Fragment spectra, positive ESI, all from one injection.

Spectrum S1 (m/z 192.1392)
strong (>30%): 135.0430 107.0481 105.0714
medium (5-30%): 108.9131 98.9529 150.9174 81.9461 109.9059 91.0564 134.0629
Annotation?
The ion is C12H18NO+. A better scan would help confirm this. Some main peaks are unassigned, so the spectrum may be mixed. Retention 2.3 min.

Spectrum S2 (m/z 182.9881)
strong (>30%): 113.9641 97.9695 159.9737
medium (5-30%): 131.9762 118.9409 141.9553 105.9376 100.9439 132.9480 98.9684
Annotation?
Reads as inorganic or metal-containing ion. Estimated probability 0.65. Retention 1.6 min.

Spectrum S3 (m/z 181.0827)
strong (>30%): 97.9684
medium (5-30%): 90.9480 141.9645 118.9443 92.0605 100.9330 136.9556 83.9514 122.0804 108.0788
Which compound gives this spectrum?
Reads as inorganic or metal-containing ion. A better scan would help confirm this. Estimated probability 0.78. Retention 2.2 min.

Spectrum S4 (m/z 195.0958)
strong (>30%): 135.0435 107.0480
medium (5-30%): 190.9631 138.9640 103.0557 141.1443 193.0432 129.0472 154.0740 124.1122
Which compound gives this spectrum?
No confident formula. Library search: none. Retention 2.4 min.

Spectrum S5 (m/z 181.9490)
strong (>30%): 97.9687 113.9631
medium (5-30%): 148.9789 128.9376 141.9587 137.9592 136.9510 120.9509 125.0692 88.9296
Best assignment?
Reads as inorganic or metal-containing ion. Estimated probability 0.65. Retention 1.3 min.

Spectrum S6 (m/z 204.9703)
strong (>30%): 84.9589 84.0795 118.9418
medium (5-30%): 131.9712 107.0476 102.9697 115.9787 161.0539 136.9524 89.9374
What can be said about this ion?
Reads as inorganic or metal-containing ion. Estimated probability 0.65. Retention 2.1 min.

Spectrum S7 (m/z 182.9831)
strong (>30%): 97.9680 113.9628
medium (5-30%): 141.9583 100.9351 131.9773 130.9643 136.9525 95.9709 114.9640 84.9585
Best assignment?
Reads as inorganic or metal-containing ion. Estimated probability 0.65. Retention 1.1 min.

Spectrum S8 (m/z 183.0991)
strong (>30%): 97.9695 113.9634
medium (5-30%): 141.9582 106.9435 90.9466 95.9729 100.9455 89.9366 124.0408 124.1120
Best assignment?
Reads as inorganic or metal-containing ion. A better scan would help confirm this. Estimated probability 0.73. Retention 2.2 min.

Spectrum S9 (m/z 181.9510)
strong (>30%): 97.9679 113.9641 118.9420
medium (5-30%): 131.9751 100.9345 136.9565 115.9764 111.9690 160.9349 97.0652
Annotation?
Reads as inorganic or metal-containing ion. Estimated probability 0.65. Retention 1.5 min.

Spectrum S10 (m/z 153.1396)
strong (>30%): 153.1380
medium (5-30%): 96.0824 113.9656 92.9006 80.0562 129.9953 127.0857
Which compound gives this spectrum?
The ion is C9H17N2+. A better scan would help confirm this. Retention 2.3 min.

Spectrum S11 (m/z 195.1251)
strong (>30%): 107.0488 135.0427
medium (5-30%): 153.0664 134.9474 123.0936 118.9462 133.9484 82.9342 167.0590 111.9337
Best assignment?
No confident formula. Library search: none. Retention 1.3 min.

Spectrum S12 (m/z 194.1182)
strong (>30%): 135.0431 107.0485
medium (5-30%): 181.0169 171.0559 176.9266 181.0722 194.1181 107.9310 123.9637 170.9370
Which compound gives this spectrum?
The ion is C11H16NO2+. A better scan would help confirm this. Estimated probability 0.97. Retention 1.5 min.
Assigned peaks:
m/z 107.0485 C7H7O+ (loss of C4H9NO)
m/z 135.0431 C8H7O2+ (loss of C3H9N)
m/z 194.1181 precursor

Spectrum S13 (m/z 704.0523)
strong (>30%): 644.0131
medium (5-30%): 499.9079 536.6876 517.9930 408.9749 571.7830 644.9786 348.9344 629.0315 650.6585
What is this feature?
Ranked ion formulas (unconfirmed): C18H21F3N3O23+ (score 1.00, explains 57%). The first would be C18H20F3N3O23 as [M+H]+. Assuming C18H21F3N3O23+: fragment formulas: 644.9786 C15H12F3N2O23+, 644.0131 C15H16F2N3O23+, 348.9344 C3H3F2O17+. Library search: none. Retention 2.1 min.

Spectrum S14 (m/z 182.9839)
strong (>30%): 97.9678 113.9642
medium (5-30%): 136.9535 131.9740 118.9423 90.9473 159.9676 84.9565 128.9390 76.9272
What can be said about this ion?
Reads as inorganic or metal-containing ion. Estimated probability 0.65. Retention 1.8 min.

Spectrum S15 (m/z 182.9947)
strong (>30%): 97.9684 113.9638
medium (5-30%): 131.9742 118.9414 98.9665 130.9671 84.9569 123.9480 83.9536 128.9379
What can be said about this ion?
Reads as inorganic or metal-containing ion. Estimated probability 0.65. Retention 1.4 min.

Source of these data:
Acquired on: maXis
Run type: blank
Method: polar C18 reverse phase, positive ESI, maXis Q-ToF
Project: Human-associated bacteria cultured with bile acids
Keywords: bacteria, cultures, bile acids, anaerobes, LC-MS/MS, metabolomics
